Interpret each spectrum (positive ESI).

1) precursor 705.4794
89.059	44	C4H9O2+
133.085	37	C6H13O3+
177.111	33	C8H17O4+
247.203	26
265.168	9
291.233	27	C19H31O2+
309.191	11	C14H29O7+
335.255	10
703.460	17
705.481	100	precursor
Assignment: [M+H]+ of C37H68O12; best candidate, uncertain: CCCCCCCCCc1ccc(OCCOCCOCCOCCOCCOCCOCCOCCOCCOCCOCCO)cc1. A better scan would help confirm this. RT 6.2 min.
Structure candidates for C37H68O12 [M+H]+, most likely first: CCCCCCCCCc1ccc(OCCOCCOCCOCCOCCOCCOCCOCCOCCOCCOCCO)cc1, p=0.65; CCCCCC(C)(CC)c1ccc(OCCOCCOCCOCCOCCOCCOCCOCCOCCOCCOCCO)cc1, p=0.03; something else, p=0.32

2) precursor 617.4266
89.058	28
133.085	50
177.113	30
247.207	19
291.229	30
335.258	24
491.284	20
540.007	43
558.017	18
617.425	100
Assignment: [M+H]+ of C33H60O10: Nonoxynol-9, CCCCCCCCCc1ccc(OCCOCCOCCOCCOCCOCCOCCOCCOCCO)cc1, or an isomer much like it. RT 6.2 min.

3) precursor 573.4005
89.059	30
133.085	26
165.089	10
177.112	27
221.138	13
247.205	20	C17H27O+
291.231	36	C19H31O2+
335.258	10	C21H35O3+
447.257	25	C22H39O9+
573.400	100
Assignment: C31H57O9+; most likely C31H56O9 as [M+H]+. No structure assigned. RT 6.3 min.
Structure candidates for C31H56O9 [M+H]+, most likely first: CCCCCCC(C)(C)c1ccc(OCCOCCOCCOCCOCCOCCOCCOCCO)cc1, p=0.18; CCCCCCCCCc1ccc(OCCOCCOCCOCCOCCOCCOCCOCCO)cc1, p=0.15; something else, p=0.67

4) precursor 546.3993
89.059	33
133.084	20
165.090	14	C10H13O2+
247.204	23
291.230	26	C19H31O2+
403.234	19
465.249	17
529.372	74	C29H53O8+
530.380	18
546.400	100	precursor
Assignment: [M+NH4]+ of C29H52O8; a weak lead is CCCCCCCCCc1ccc(OCCOCCOCCOCCOCCOCCOCCO)cc1 or something close to it. RT 6.3 min.
Structure candidates for C29H52O8 [M+NH4]+, most likely first: CCCCCCC(C)(C)c1ccc(OCCOCCOCCOCCOCCOCCOCCO)cc1, p=0.21; CCCCCCCCCc1ccc(OCCOCCOCCOCCOCCOCCOCCO)cc1, p=0.12; something else, p=0.67

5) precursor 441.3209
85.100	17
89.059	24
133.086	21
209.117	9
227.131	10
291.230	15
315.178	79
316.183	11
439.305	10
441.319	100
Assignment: Tentative composition C25H45O6+. RT 6.3 min.

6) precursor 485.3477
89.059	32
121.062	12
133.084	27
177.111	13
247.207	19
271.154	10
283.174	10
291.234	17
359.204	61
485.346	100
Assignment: Composition C27H49O7+; not identified further. A better scan would help confirm this. RT 6.3 min.

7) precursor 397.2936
85.096	10
89.060	27
93.072	9
121.064	18	C8H9O+
133.084	13
165.090	21	C10H13O2+
209.122	9
271.154	100	C14H23O5+
272.151	13
397.294	53	precursor
Assignment: Tentative composition C23H41O5+. A better scan would help confirm this. RT 6.3 min.

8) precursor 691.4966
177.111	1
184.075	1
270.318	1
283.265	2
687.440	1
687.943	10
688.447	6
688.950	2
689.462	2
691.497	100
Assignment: No confident formula. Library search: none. RT 6.8 min.

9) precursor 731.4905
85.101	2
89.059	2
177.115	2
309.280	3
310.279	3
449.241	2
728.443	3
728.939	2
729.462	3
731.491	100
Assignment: Fragments with one fitting formula: 89.059 C4H9O2+, 85.101 C6H13+. Commonly read as 89.059 (polyethylene glycol unit), though other structures fit. No confident formula. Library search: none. RT 7.2 min.

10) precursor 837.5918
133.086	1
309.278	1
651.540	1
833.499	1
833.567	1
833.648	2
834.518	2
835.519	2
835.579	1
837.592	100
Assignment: Fragments with one fitting formula: 133.086 C6H13O3+. Commonly read as 133.086 (polyethylene glycol unit), though other structures fit. No confident formula. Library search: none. RT 7.3 min.

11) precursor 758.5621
89.060	7	C4H9O2+
133.086	12	C6H13O3+
283.263	100	C18H35O2+
284.267	22
309.277	4	C20H37O2+
311.295	9	C20H39O2+
507.276	4
697.518	9
741.542	5
758.564	35	precursor
Assignment: [M+NH4]+ of C38H76O13; a weak lead is CCCCCCCCCCCCCCCC(=O)OCCOCCOCCOCCOCCOCCOCCOCCOCCOCCOCCO or something close to it. RT 7.3 min.
Structure candidates for C38H76O13 [M+NH4]+, most likely first: CCCCCCCCCCCCCCCC(=O)OCCOCCOCCOCCOCCOCCOCCOCCOCCOCCOCCO, p=0.69; something else, p=0.31

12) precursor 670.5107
89.059	9	C4H9O2+
133.087	8
177.112	5	C8H17O4+
184.072	5
283.263	100	C18H35O2+
284.266	21
419.229	6
609.452	6
653.483	11	C34H69O11+
670.509	35	precursor
Assignment: Tentative composition C34H72NO11+. This ion alone may not settle the call. RT 7.4 min.

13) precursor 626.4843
89.060	6	C4H9O2+
133.085	9	C6H13O3+
177.111	4
283.263	100	C18H35O2+
284.268	20
609.458	13	C32H65O10+
610.459	6
623.035	36
624.033	7
626.483	34	precursor
Assignment: [M+NH4]+ of C32H64O10; probably CCCCCCCCCCCCCCCC(=O)OCCOCCOCCOCCOCCOCCOCCOCCO or a near isomer. Likely class: Fatty Acyls. RT 7.4 min.
Structure candidates for C32H64O10 [M+NH4]+, most likely first: CCCCCCCCCCCCCCCC(=O)OCCOCCOCCOCCOCCOCCOCCOCCO, p=0.70; something else, p=0.30

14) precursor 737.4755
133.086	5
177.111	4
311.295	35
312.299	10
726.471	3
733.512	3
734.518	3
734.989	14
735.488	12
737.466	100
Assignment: Fragments with one fitting formula: 133.086 C6H13O3+. Commonly read as 133.086 (polyethylene glycol unit), though other structures fit. No confident formula. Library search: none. RT 7.6 min.

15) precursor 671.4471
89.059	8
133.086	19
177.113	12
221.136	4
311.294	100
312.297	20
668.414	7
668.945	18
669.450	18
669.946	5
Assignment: Fragments with one fitting formula: 133.086 C6H13O3+, 89.059 C4H9O2+. Commonly read as 133.086 (polyethylene glycol unit), though other structures fit. No confident formula. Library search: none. RT 7.6 min.

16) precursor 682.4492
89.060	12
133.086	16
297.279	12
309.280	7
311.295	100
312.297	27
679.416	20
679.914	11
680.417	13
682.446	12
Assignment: Fragments with one fitting formula: 133.086 C6H13O3+, 89.060 C4H9O2+. Commonly read as 133.086 (polyethylene glycol unit), though other structures fit. No confident formula. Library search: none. RT 7.6 min.

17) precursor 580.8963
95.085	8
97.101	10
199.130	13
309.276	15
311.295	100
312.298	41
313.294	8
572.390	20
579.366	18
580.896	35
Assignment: Fragments with one fitting formula: 97.101 C7H13+, 95.085 C7H11+. No confident formula. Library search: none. RT 7.7 min.

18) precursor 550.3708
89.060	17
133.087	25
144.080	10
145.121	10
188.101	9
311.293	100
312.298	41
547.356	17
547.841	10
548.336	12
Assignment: Fragments with one fitting formula: 144.080 C10H10N+, 89.060 C4H9O2+. Commonly read as 89.060 (polyethylene glycol unit), though other structures fit. No confident formula. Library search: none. RT 7.7 min.

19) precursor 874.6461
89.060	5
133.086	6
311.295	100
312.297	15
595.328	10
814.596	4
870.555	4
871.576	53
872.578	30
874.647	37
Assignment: Tentative composition C44H92NO15+. RT 7.8 min.

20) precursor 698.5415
89.058	4
133.085	5	C6H13O3+
311.294	100	C20H39O2+
312.299	20
419.228	9
637.487	6	C34H69O10+
638.501	2
681.519	7
682.522	4
698.543	41	precursor
Assignment: [M+NH4]+ of C36H72O11; probably CCCCCCCCCCCCCCCCCC(=O)OCCOCCOCCOCCOCCOCCOCCOCCOCCO or a near isomer. Likely class: Fatty Acyls. RT 7.9 min.
Structure candidates for C36H72O11 [M+NH4]+, most likely first: CCCCCCCCCCCCCCCCCC(=O)OCCOCCOCCOCCOCCOCCOCCOCCOCCO, p=0.70; something else, p=0.30

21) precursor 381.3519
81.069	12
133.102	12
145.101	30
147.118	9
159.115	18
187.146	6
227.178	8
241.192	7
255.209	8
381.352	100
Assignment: Tentative composition C28H45+. A better scan would help confirm this. RT 8.0 min.

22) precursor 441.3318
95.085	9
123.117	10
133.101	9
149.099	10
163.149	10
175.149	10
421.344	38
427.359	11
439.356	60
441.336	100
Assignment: Fragments with one fitting formula: 163.149 C12H19+, 133.101 C10H13+, 123.117 C9H15+, 95.085 C7H11+. No confident formula. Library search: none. RT 8.1 min.

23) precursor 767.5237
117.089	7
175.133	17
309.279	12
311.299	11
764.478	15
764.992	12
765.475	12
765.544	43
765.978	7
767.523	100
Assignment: No confident formula. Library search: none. RT 8.3 min.

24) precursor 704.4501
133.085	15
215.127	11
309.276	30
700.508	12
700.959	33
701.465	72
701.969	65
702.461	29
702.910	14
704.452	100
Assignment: No confident formula. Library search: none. RT 8.3 min.

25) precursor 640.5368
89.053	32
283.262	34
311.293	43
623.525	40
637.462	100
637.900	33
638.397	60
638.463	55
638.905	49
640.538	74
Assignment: Tentative composition C34H74NO9+. A better scan would help confirm this. Much of the strong signal is not assigned to this ion. RT 8.3 min.

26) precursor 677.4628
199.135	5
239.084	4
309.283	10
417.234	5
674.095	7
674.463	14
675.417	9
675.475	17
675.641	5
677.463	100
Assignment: No confident formula. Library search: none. RT 8.4 min.

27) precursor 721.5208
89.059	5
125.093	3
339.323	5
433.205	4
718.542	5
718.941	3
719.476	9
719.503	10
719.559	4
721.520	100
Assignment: Fragments with one fitting formula: 89.059 C4H9O2+. Commonly read as 89.059 (polyethylene glycol unit), though other structures fit. No confident formula. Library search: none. RT 8.4 min.

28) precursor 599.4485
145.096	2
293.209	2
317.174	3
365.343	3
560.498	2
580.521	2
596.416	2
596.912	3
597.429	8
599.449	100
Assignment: Fragments with one fitting formula: 145.096 C6H13N2O2+. No confident formula. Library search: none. RT 8.5 min.

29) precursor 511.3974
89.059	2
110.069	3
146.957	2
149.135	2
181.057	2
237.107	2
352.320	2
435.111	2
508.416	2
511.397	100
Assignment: Composition C28H56NaO6+; not identified further. This ion alone may not settle the call. RT 8.5 min.

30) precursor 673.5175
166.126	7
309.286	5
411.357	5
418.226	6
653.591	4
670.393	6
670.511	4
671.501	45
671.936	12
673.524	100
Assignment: No confident formula. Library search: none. RT 8.6 min.

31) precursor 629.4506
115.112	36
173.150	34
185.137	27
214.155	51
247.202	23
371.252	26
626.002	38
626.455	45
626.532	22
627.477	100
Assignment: Fragments with one fitting formula: 115.112 C7H15O+. No confident formula. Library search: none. RT 8.6 min.

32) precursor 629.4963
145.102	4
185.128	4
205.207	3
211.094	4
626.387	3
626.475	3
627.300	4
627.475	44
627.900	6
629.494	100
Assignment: No confident formula. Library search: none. RT 8.7 min.

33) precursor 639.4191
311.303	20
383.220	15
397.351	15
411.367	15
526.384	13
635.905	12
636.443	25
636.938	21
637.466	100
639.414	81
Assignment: No confident formula. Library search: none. RT 8.7 min.

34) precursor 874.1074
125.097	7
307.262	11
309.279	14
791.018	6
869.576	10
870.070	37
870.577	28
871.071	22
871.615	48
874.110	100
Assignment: Fragments with one fitting formula: 125.097 C8H13O+. No confident formula. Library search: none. RT 8.8 min.
